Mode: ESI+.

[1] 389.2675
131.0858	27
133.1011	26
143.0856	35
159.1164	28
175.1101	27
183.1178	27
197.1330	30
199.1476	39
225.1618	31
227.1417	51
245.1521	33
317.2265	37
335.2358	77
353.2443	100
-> The ion is C24H37O4+. (p = 1.00). Elutes at 382 s.
Possible structures (probability): 3-Dehydrocholic acid, CC(CCC(=O)O)C1CCC2C3C(O)CC4CC(=O)CCC4(C)C3CC(O)C12C as [M+H-H2O]+ 0.15; 3,12-Diketocholanic acid, CC(CCC(=O)O)C1CCC2C3CCC4CC(=O)CCC4(C)C3CC(=O)C12C as [M+H]+ 0.07; CC(CCC(=O)O)C1CCC2C3C(O)CC4(O)CC(O)CCC4(C)C3CC(O)C12C as [M+H-2H2O]+ 0.05; CC(CCC(=O)O)C1CCC2C3C(O)C(O)C4CC(O)CCC4(C)C3CC(O)C12C as [M+H-2H2O]+ 0.04; 1beta-Hydroxycholic acid, CC(CCC(=O)O)C1CCC2C3C(O)CC4CC(O)CC(O)C4(C)C3CC(O)C12C as [M+H-2H2O]+ 0.04; other 0.65
Fragment ions: 131.0858 C10H11+; 133.1011 C10H13+; 143.0856 C11H11+; 159.1164 C12H15+; 197.1330 C15H17+; 199.1476 C15H19+; 225.1618 C17H21+; 227.1417 C16H19O+; 245.1521 C16H21O2+; 317.2265 C24H29+ (loss of H8O4); 335.2358 C24H31O+ (loss of 3 H2O)

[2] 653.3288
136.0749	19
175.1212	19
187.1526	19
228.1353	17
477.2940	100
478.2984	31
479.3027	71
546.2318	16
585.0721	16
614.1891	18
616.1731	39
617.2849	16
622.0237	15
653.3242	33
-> Losses from the precursor: C6H8O6 to 477.2940. No confident formula. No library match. Elutes at 450 s.

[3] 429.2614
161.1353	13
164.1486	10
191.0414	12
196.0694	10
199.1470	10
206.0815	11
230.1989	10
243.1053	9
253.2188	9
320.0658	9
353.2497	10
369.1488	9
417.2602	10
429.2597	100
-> Ion formula probably C24H38NaO5+. A better scan would help confirm this. Elutes at 381 s.

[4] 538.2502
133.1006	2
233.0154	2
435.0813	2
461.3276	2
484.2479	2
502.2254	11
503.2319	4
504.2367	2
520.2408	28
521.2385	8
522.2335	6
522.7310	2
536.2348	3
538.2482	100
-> Losses from the precursor: H2O to 520.2408. Low-mass fragments fit 133.1006 C10H13+. Tentative formulas, best first: C30H34F2N3O4+ (59% of fragment height). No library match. Elutes at 397 s.

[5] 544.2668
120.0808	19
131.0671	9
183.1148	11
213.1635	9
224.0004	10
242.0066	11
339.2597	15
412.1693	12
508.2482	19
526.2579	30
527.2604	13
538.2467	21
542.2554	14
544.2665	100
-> Losses from the precursor: H2O to 526.2579. No confident formula. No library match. Elutes at 395 s.

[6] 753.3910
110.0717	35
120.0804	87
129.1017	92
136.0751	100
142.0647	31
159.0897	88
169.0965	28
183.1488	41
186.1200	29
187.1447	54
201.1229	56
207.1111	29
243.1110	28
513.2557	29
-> Low-mass fragments fit 142.0647 C10H8N+. No confident formula. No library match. Elutes at 408 s.

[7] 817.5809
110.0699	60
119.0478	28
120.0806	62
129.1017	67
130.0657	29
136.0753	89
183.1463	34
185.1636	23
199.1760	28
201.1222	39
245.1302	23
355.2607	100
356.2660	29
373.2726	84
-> Low-mass fragments fit 130.0657 C9H8N+. No confident formula. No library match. Elutes at 415 s.

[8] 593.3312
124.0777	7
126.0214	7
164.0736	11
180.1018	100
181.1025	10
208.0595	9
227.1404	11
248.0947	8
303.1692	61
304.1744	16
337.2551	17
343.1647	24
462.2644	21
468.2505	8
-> C33H45N4O6+; most likely C33H44N4O6 as [M+H]+. No structure assigned. Class: Tetrapyrroles and derivatives. A better scan would help confirm this. (p = 0.81). Elutes at 419 s.
Possible structures for C33H44N4O6 [M+H]+ (probability): Urobilinogen, CCC1=C(C)C(Cc2[nH]c(Cc3[nH]c(CC4NC(=O)C(C)=C4CC)c(C)c3CCC(=O)O)c(CCC(=O)O)c2C)NC1=O 0.38; CCC1=C(C)C(Cc2[nH]c(Cc3[nH]c(CC4NC(=O)C(CC)=C4C)c(C)c3CCC(=O)O)c(CCC(=O)O)c2C)NC1=O 0.04; CCC1=C(C)C(Cc2[nH]c(Cc3[nH]c(C=C4NC(=O)C(C)C4CC)c(C)c3CCC(=O)O)c(CCC(=O)O)c2C)NC1=O 0.03; C=CC1=C(O)NC(Cc2[nH]c(Cc3[nH]c(C=C4NC(=O)C(C)C4CC)c(C)c3CCC(=O)O)c(CCC(=O)O)c2C)C1C 0.03; other 0.52
Fragment ions: 180.1018 C10H14NO2+; 208.0595 C10H10NO4+; 227.1404 C14H17N3+•; 303.1692 C17H23N2O3+; 343.1647 C19H23N2O4+; 462.2644 C29H36NO4+

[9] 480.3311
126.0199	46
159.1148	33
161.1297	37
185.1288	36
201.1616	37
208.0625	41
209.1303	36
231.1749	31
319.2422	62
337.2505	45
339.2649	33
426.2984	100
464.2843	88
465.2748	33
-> The ion is C27H46NO6+. A better scan would help confirm this. Some main peaks are unassigned, so the spectrum may be mixed. Elutes at 385 s.

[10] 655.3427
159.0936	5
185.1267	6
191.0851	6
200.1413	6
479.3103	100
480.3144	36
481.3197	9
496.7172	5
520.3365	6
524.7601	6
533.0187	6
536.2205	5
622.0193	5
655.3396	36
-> C35H52NaO10+; most likely C35H52O10 as [M+Na]+. No structure assigned. A better scan would help confirm this. (p = 0.74). Elutes at 425 s.
Fragment ions: 191.0851 C15H11+; 479.3103 C29H44NaO4+; 655.3396 C35H52NaO10+ precursor

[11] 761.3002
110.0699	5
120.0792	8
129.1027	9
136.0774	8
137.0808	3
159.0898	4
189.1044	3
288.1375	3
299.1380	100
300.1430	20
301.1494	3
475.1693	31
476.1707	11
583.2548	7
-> Tentatively Bilirubin glucuronide, C=CC1=C(C)C(=Cc2[nH]c(Cc3[nH]c(C=C4NC(=O)C(C)=C4C=C)c(C)c3CCC(=O)O)c(CCC(=O)OC3OC(C(=O)O)C(O)C(O)C3O)c2C)NC1=O or a related isomer (C39H44N4O12, [M+H]+). (p = 0.52). Elutes at 448 s.
Possible structures for C39H44N4O12 [M+H]+ (probability): Bilirubin glucuronide, C=CC1=C(C)C(=Cc2[nH]c(Cc3[nH]c(C=C4NC(=O)C(C)=C4C=C)c(C)c3CCC(=O)O)c(CCC(=O)OC3OC(C(=O)O)C(O)C(O)C3O)c2C)NC1=O 0.23; mono(glucosyluronic acid)bilirubin, C=CC1=C(C)C(=Cc2[nH]c(Cc3[nH]c(C=C4NC(=O)C(C)=C4C=C)c(C)c3CCC(=O)OC3OC(C(=O)O)C(O)C(O)C3O)c(CCC(=O)O)c2C)NC1=O 0.21; C=CC1=C(C)C(=Cc2[nH]c(Cc3[nH]c(C=C4NC(=O)C(C)=C4C=C)c(C)c3CCC(=O)O)c(CCC(=O)OC3C(O)C(O)OC(C(=O)O)C3O)c2C)NC1=O 0.03; C=CC1=C(C)C(=Cc2[nH]c(Cc3[nH]c(C=C4NC(=O)C(C)=C4C=C)c(C)c3CCC(=O)O)c(CCC(=O)OC3C(O)OC(C(=O)O)C(O)C3O)c2C)NC1=O 0.03; other 0.50
Fragment ions: 299.1380 C17H19N2O3+; 475.1693 C23H27N2O9+

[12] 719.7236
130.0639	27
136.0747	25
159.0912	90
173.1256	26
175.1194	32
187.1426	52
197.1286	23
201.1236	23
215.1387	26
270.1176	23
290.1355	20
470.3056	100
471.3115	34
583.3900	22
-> Low-mass fragments fit 159.0912 C10H11N2+. No confident formula. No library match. Elutes at 444 s.

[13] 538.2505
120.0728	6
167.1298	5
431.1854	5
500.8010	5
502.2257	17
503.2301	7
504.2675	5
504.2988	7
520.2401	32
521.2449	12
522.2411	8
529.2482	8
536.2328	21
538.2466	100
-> Losses from the precursor: H2O to 520.2401. Tentative formulas, best first: C30H34F2N3O4+ (61% of fragment height). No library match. Elutes at 391 s.

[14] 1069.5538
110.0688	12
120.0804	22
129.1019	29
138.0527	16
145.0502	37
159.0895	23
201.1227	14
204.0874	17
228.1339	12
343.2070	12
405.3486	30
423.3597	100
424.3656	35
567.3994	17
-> No confident formula. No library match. Elutes at 442 s.

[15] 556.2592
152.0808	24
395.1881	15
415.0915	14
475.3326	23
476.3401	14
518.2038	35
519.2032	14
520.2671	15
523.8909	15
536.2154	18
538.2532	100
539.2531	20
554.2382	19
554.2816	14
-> Low-mass fragments fit 152.0808 C7H10N3O+. No confident formula. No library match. Elutes at 394 s.

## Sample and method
Organism or sample type: Mus musculus
Acquired on: maXis
Study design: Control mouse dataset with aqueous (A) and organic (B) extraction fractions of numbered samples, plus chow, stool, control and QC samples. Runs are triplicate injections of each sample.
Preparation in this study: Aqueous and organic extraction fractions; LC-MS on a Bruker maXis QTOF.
Run details: extract: aqueous
Data set: Mouse dataset
